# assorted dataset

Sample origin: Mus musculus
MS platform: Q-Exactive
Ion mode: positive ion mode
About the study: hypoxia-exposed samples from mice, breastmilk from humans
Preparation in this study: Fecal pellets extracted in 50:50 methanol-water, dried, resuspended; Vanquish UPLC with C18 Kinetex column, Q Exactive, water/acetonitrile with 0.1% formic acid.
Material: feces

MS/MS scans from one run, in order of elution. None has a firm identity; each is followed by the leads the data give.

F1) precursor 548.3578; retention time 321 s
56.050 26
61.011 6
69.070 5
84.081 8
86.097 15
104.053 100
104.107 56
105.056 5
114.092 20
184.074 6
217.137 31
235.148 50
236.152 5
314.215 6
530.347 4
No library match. Formula: undetermined. By mass alone: 114.092 C6H12NO+, 104.107 C5H14NO+, 56.050 C3H6N+. Commonly read as 104.107 (choline), though other structures fit.

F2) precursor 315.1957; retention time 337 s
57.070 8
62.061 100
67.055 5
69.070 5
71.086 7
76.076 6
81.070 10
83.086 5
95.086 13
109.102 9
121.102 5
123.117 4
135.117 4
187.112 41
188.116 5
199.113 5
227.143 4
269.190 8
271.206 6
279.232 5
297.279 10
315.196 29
Best ion formula, uncertain: C20H27O3+.

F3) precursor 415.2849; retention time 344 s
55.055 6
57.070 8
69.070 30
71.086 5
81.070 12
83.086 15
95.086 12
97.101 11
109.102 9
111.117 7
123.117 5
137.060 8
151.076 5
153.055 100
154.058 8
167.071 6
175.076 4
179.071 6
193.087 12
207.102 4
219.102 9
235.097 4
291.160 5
Best ion formula, uncertain: C26H39O4+.
